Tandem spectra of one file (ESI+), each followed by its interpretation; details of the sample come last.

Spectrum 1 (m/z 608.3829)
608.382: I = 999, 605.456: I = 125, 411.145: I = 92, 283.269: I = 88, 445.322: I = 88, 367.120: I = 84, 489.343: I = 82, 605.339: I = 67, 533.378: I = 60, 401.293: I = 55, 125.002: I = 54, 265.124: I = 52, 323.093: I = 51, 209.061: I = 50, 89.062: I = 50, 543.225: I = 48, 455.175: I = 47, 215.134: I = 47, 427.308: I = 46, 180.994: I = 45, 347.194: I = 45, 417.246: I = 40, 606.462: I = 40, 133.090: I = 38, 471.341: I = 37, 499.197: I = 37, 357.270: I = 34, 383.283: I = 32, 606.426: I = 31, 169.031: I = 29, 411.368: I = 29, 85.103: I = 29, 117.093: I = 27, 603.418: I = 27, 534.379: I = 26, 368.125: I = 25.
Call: By mass alone: 117.093 C6H13O2+, 89.062 C4H9O2+, 85.103 C6H13+. Elutes at 8.4 min.

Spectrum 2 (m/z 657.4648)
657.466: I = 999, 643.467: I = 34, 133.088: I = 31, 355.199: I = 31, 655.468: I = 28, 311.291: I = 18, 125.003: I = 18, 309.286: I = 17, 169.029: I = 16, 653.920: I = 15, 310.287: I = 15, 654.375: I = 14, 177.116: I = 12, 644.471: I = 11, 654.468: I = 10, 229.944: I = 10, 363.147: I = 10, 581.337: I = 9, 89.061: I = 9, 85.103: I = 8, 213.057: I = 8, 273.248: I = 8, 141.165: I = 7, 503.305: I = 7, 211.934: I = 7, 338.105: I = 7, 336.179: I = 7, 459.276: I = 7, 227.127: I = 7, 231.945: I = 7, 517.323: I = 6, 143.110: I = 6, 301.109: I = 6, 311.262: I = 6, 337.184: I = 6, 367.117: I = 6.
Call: Best ion formula, uncertain: C34H66NaO10+. A better scan would help confirm this. Elutes at 8.5 min.

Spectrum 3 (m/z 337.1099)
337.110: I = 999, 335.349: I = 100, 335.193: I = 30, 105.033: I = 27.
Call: Best ion formula, uncertain: C18H18NaO5+. A better scan would help confirm this. Elutes at 8.5 min.

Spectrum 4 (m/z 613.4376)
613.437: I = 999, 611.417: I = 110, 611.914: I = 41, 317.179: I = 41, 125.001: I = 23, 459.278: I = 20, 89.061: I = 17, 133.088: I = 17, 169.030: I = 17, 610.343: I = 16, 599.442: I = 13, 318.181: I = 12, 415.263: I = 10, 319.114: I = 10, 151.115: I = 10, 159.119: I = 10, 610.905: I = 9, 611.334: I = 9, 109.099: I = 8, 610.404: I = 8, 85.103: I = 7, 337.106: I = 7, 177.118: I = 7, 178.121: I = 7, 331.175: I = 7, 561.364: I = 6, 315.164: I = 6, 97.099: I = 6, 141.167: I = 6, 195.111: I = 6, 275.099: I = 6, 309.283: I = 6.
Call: The ion is C32H62NaO9+. This ion alone may not settle the call. Elutes at 8.6 min.

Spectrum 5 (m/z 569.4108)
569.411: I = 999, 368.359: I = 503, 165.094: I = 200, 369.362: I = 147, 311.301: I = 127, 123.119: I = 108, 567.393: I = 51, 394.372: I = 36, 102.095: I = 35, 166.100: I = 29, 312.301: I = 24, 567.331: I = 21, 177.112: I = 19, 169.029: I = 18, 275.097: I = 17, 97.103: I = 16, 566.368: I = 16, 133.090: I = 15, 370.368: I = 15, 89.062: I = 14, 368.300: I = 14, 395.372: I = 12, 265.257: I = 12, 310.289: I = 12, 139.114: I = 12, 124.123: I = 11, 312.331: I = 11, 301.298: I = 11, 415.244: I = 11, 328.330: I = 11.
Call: Best ion formula, uncertain: C30H58NaO8+. This ion alone may not settle the call. Elutes at 8.6 min.

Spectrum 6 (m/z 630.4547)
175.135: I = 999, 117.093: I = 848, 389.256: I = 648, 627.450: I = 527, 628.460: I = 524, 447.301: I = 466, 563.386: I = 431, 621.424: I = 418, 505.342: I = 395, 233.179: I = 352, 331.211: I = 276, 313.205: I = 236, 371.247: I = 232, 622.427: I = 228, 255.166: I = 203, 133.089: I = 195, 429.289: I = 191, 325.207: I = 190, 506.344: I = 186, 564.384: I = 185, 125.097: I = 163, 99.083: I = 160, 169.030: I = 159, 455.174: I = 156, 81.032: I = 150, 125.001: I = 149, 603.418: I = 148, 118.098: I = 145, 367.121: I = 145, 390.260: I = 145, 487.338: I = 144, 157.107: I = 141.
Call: Best ion formula, uncertain: C32H65NNaO9+. This ion alone may not settle the call. Elutes at 8.6 min.

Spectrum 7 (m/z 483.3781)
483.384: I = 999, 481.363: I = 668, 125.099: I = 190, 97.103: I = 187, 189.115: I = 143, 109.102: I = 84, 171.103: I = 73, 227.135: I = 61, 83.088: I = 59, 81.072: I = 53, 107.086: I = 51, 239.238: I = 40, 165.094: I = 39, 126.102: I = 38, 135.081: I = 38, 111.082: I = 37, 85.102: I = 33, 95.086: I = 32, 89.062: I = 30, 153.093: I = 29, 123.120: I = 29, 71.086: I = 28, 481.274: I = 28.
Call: Best ion formula, uncertain: C30H52NaO3+. A better scan would help confirm this. Elutes at 8.6 min.

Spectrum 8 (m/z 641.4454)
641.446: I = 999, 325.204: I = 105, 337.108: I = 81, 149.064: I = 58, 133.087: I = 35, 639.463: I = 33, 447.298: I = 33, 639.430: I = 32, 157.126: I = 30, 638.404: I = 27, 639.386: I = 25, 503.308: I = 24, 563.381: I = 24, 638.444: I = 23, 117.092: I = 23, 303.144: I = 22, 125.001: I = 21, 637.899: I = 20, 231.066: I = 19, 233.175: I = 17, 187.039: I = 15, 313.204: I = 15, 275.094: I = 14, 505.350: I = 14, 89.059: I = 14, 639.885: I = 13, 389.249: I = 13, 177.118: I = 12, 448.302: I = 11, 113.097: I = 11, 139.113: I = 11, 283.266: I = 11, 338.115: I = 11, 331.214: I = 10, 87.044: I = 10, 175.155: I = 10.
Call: By mass alone: 89.059 C4H9O2+, 87.044 C4H7O2+. Elutes at 8.6 min.

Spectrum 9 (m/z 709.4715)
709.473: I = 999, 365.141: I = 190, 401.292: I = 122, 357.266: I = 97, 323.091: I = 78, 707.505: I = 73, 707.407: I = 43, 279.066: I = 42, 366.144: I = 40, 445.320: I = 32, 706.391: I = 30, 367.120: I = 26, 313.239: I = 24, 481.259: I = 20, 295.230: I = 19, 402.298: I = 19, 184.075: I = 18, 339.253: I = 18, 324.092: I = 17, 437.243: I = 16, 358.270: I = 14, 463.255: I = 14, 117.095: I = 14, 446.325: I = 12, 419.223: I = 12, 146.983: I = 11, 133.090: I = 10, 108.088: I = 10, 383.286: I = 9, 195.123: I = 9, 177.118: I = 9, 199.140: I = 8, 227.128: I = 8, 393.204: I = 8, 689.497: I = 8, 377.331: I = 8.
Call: Formula candidates: C43H65O8+, score 0.12. Elutes at 8.7 min.

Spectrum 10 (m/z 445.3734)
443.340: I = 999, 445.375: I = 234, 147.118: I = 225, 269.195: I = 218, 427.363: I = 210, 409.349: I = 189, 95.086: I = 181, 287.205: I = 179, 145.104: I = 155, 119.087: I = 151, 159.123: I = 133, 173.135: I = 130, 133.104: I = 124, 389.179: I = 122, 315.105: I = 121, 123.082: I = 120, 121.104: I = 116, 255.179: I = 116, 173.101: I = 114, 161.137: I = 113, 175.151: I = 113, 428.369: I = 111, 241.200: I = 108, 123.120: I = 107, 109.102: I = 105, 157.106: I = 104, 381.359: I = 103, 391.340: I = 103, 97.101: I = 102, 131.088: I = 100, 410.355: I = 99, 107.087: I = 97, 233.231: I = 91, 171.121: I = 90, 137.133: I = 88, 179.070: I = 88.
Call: Best ion formula, uncertain: C29H49O3+. A better scan would help confirm this. Much of the strong signal is not assigned to this ion. Elutes at 8.8 min.

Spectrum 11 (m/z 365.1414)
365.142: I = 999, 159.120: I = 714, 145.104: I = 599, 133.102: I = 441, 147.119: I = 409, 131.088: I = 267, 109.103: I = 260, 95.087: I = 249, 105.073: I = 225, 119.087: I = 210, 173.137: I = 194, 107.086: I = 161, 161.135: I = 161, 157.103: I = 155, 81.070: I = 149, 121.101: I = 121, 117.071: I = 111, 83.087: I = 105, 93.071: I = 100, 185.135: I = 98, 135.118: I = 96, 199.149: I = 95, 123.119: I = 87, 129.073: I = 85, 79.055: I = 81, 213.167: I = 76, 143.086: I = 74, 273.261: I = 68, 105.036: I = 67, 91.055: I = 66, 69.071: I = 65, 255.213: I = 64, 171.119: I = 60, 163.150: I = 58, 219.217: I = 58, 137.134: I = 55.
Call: Best ion formula, uncertain: C22H21O5+. Elutes at 8.8 min.

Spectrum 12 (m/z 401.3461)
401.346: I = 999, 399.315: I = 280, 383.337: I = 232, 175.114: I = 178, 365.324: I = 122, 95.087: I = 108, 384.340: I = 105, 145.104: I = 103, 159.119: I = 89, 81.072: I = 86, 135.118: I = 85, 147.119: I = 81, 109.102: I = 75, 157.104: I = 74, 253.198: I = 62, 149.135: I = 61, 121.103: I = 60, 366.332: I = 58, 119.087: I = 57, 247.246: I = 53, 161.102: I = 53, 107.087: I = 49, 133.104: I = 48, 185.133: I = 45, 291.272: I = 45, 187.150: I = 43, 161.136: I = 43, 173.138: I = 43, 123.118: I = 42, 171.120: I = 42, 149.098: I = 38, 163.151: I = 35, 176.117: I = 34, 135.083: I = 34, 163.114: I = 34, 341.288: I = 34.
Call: Ion C27H45O2+, likely [M+H]+ of C27H44O2; structure open. Likely class: Steroids and steroid derivatives. A better scan would help confirm this. Elutes at 8.9 min.
Candidates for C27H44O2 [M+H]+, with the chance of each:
  7-Oxocholesterol, CC(C)CCCC(C)C1CCC2C3C(=O)C=C4CC(O)CCC4(C)C3CCC12C, p=0.30
  CC(C)CCCC(C)C1CCC2C3CC=C4CC(=O)C(O)CC4(C)C3CCC12C, p=0.13
  alfacalcidol, C=C1C(=CC=C2CCCC3(C)C2CCC3C(C)CCCC(C)C)CC(O)CC1O, p=0.05
  CC(C)CCCC(C)C1CCC2C3CC(=O)C4=CC(O)CCC4(C)C3CCC12C (in silico), p=0.03
  none of these, p=0.49

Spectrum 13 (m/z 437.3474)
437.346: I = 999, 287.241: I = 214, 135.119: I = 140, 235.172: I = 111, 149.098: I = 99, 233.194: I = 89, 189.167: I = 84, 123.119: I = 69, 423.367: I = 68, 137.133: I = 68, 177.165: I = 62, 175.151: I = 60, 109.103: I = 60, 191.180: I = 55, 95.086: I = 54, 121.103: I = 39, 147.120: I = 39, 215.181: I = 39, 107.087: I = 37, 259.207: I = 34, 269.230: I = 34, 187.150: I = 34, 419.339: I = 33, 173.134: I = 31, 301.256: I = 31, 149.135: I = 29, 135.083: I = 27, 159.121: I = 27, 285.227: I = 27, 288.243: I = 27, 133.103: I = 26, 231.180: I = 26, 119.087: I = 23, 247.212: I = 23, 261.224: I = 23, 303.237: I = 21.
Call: The ion is C30H45O2+. A better scan would help confirm this. Elutes at 8.9 min.
Candidates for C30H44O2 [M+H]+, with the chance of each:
  CC1CCC2(C)CCC3(C)C(=CC(=O)C4C5(C)C=CC(=O)C(C)(C)C5CCC43C)C2C1C (in silico), p=0.10
  CC1(C)CCC2(C)CCC3(C)C(=CC(=O)C4C5(C)C=CC(=O)C(C)(C)C5CCC43C)C2C1 (in silico), p=0.09
  none of these, p=0.81

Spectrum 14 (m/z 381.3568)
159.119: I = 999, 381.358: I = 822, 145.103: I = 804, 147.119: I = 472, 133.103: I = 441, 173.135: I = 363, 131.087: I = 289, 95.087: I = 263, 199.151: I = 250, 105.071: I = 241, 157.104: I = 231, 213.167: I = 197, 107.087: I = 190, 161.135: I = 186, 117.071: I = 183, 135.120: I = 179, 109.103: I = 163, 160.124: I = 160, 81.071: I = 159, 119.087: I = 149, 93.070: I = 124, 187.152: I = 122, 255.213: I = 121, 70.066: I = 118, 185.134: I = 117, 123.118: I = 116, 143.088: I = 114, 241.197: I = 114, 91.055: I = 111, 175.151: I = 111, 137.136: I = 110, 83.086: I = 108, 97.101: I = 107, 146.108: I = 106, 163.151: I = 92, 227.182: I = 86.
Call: By mass alone: 107.087 C8H11+, 105.071 C8H9+, 95.087 C7H11+. Elutes at 9.0 min.

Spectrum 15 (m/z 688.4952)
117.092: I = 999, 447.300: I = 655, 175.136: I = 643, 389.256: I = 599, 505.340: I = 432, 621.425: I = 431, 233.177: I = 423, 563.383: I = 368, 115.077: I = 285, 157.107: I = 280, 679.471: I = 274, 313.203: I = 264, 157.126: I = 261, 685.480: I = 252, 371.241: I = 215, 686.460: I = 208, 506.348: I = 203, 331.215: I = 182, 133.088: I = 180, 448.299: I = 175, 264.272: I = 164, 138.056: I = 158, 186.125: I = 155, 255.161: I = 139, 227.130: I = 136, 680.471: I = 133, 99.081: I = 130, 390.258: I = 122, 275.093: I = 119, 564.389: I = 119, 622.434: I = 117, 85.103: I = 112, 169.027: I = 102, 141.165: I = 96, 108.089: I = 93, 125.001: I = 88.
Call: Best ion formula, uncertain: C37H70NO10+. This ion alone may not settle the call. Elutes at 9.0 min.

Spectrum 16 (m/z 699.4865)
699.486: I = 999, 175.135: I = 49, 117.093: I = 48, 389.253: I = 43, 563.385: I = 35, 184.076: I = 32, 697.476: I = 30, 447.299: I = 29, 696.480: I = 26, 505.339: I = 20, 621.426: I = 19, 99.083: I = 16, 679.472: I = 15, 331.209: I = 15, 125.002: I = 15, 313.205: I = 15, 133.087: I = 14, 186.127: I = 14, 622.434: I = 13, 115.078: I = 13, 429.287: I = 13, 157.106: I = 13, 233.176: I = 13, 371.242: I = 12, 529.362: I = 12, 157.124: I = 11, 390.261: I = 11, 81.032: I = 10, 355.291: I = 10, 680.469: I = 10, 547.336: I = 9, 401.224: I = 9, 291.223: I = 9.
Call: By mass alone: 117.093 C6H13O2+, 99.083 C6H11O+. Elutes at 9.0 min.

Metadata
Organism: Homo sapiens
Mass spectrometer: maXis
Study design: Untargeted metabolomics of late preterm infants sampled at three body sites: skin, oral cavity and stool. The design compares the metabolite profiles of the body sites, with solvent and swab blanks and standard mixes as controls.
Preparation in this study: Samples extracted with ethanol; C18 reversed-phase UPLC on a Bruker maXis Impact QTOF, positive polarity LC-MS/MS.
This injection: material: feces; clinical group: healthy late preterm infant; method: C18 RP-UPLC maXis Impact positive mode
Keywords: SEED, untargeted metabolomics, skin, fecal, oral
